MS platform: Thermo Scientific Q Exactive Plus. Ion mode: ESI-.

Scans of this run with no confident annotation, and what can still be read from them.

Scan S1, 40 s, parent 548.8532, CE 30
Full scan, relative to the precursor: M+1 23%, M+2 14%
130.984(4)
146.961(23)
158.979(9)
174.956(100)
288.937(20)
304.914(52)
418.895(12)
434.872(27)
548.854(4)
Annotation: Reads as inorganic or metal-containing ion.

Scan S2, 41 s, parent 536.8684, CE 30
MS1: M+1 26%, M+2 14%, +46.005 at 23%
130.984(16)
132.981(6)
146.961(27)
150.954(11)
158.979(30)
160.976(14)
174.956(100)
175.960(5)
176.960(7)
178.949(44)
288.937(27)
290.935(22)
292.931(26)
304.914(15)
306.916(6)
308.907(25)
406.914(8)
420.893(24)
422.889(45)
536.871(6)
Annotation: Reads as inorganic or metal-containing ion.

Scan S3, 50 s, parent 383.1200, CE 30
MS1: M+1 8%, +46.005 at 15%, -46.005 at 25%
59.014(6) (C2H3O2-)
71.014(7) (C3H3O2-)
72.993(6) (C2HO3-)
73.029(12) (C3H5O2-)
85.030(8) (C4H5O2-)
87.009(4) (C3H3O3-)
89.024(6) (C3H5O3-)
101.024(5) (C4H5O3-)
111.020(10)
113.024(13) (C5H5O3-)
124.007(12)
129.020(6) (C5H5O4-)
139.051(15)
145.050(7) (C6H9O4-)
155.010(8)
161.045(5) (C6H9O5-)
163.061(80) (C6H11O5-)
179.056(4)
191.056(100) (C7H11O6-)
193.035(16) (C6H9O7-)
202.072(5)
383.120(3) (precursor)
Annotation: Tentative composition C14H23O12-.

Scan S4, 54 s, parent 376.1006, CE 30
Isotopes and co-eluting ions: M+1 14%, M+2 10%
87.009(3)
89.024(12) (C3H5O3-)
111.020(100) (C4H3N2O2-)
124.007(10)
128.035(3)
129.019(3)
146.046(4)
147.030(4)
149.045(4)
155.010(93) (C5H3N2O4-)
185.057(4)
191.056(16) (C7H11O6-)
Annotation: Tentative composition C13H18N3O10-.

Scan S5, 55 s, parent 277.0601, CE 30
59.014(9) (C2H3O2-)
78.959(8) (CClO2-)
82.030(7) (C4H4NO-)
89.024(13) (C3H5O3-)
96.969(16) (CH2ClO3-)
107.050(59) (C7H7O-)
112.040(8) (C5H6NO2-)
114.056(94) (C5H8NO2-)
116.072(8) (C5H10NO2-)
124.007(10)
125.036(10) (C5H5N2O2-)
128.035(100) (C5H6NO3-)
134.061(7) (C8H8NO-)
146.971(8)
148.044(39)
149.046(40) (C5H9O5-)
156.066(7) (C7H10NO3-)
171.077(31) (C7H11N2O3-)
190.987(6) (C5H4ClN2O4- loss of C5H10O)
193.036(11)
259.075(24)
277.060(9) (precursor)
Annotation: Tentative composition C10H14ClN2O5-. Another ion of the same compound would help confirm this. The spectrum may be mixed.

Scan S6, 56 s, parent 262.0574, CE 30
71.014(6) (C3H3O2-)
74.991(100)
85.030(20) (C4H5O2-)
89.024(10) (C3H5O3-)
96.045(36) (C5H6NO-)
96.960(7)
112.041(8) (C5H6NO2-)
124.041(8) (C6H6NO2-)
128.035(11) (C5H6NO3-)
129.020(15) (C5H5O4-)
130.087(6) (C6H12NO2-)
135.031(5)
142.015(39) (C5H4NO4-)
154.051(7) (C7H8NO3-)
158.046(9) (C6H8NO4-)
166.051(6) (C8H8NO3- loss of CH4O5)
172.007(5)
172.026(7) (C6H6NO5- loss of C3H6O3)
182.055(6)
202.072(6)
218.049(6)
234.030(9)
Annotation: The ion is C9H12NO8-. A better scan would help confirm this. The spectrum may be mixed.

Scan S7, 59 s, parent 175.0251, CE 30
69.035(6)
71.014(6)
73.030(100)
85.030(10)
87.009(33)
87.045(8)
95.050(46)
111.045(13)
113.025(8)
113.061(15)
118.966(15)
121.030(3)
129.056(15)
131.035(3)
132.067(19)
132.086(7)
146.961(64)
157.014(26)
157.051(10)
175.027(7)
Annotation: The ion is C6H7O6-. The spectrum may be mixed.

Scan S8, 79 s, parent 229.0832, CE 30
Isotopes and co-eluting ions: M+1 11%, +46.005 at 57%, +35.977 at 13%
54.906(3)
70.096(7)
96.123(4)
105.848(4)
113.036(4)
114.056(100) (C5H8NO2-)
115.060(6)
127.157(4)
128.036(15) (C5H6NO3-)
145.099(7) (C6H13N2O2- loss of C3O3)
161.852(4)
168.067(4) (C8H10NO3- loss of CH3NO2)
178.815(4)
185.963(5)
187.109(5)
229.084(7) (precursor)
Annotation: C9H13N2O5-; most likely C9H14N2O5 as [M-H]-. No structure assigned. Likely class: Carboxylic acids and derivatives. A better scan would help confirm this.
Chance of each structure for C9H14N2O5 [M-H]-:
Aspartyl-proline, NC(CC(=O)O)C(=O)N1CCCC1C(=O)O, p=0.12
something else, p=0.88

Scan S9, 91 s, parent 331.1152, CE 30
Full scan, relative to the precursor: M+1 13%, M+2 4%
59.014(14) (C2H3O2-)
103.040(100) (C4H7O3-)
Annotation: Tentative composition C13H19N2O8-.

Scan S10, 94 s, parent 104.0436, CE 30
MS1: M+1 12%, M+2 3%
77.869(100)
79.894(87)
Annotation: Tentative composition C4H7O3-. The selected precursor is its M+1 isotope peak.

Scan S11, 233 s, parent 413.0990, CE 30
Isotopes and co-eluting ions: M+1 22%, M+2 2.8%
160.040(40) (C9H6NO2-)
162.056(15) (C9H8NO2-)
206.046(100) (C10H8NO4-)
Annotation: Tentative composition C20H17N2O8-.

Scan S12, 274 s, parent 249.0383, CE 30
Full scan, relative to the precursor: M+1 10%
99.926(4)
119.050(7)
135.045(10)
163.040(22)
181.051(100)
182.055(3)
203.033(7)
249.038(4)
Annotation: The ion is C10H8F3O4-. Another ion of the same compound would help confirm this. Much of the strong signal is not assigned to this ion.

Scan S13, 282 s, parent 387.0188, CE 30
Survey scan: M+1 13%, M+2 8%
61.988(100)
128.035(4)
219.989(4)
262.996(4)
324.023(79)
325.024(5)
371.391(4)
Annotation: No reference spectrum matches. Ranked ion formulas (unconfirmed): C10H17N2O8P2S- (score 0.40, explains 77%).

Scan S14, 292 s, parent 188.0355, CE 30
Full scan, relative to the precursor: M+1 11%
127.076(9)
141.868(4)
143.071(7)
144.045(100) (C9H6NO- loss of CO2)
188.035(5) (precursor)
Annotation: C10H6NO3-; most likely C10H7NO3 as [M-H]-. No structure assigned. A better scan would help confirm this.
Chance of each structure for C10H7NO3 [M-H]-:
Kynurenic acid, O=C(O)c1cc(=O)c2ccccc2[nH]1, p=0.15
something else, p=0.85

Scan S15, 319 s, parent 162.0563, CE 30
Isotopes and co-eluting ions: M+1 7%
119.050(2) (C8H7O- loss of HNCO)
120.045(2) (C7H6NO- loss of C2H2O)
134.061(1) (C8H8NO- loss of CO)
144.045(2) (C9H6NO- loss of H2O)
147.032(3) (C8H5NO2-•)
148.132(1)
160.040(8)
162.056(100) (precursor)
Annotation: The ion is C9H8NO2-.

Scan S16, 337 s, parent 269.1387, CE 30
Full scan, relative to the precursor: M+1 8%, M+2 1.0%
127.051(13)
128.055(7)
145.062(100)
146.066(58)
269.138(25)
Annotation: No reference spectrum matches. No formula scored well.

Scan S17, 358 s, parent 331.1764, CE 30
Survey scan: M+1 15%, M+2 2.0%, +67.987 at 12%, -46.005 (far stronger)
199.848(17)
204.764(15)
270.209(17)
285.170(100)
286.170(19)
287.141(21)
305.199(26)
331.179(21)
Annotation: Tentative composition C16H27O7-.

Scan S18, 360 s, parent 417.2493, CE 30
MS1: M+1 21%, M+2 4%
85.066(9) (C5H9O-)
131.071(100) (C6H11O3-)
285.171(47) (C15H25O5-)
Annotation: Tentative composition C21H37O8-.

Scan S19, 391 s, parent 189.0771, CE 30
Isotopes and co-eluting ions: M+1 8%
61.988(5)
99.081(23) (C6H11O- loss of C2H2O4)
100.953(10)
127.076(34) (C7H11O2- loss of CH2O3)
129.056(100) (C6H9O3- loss of C2H4O2)
130.059(7)
143.865(32)
144.045(8)
144.959(7)
145.086(6) (C7H13O3- loss of CO2)
146.061(27)
161.876(22)
171.067(9) (C8H11O4- loss of H2O)
172.040(4)
189.077(71) (precursor)
Annotation: The ion is C8H13O5-. A better scan would help confirm this.

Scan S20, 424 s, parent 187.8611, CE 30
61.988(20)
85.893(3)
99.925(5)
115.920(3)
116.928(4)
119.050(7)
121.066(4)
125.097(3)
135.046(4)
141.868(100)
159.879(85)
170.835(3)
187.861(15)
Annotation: Reads as inorganic or metal-containing ion.

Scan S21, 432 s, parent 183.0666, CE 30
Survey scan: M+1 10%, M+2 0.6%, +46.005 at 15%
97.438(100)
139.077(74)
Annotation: The ion is C9H11O4-. Another ion of the same compound would help confirm this. Much of the strong signal is not assigned to this ion.

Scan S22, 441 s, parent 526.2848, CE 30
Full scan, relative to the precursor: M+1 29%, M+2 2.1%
67.879(3)
82.055(1)
96.960(11) (HO4S-)
118.987(1)
127.913(1)
313.148(2) (C16H25O4S-)
326.834(1)
383.187(1)
466.848(1)
526.284(100) (precursor)
Annotation: Tentative composition C27H44NO7S-.
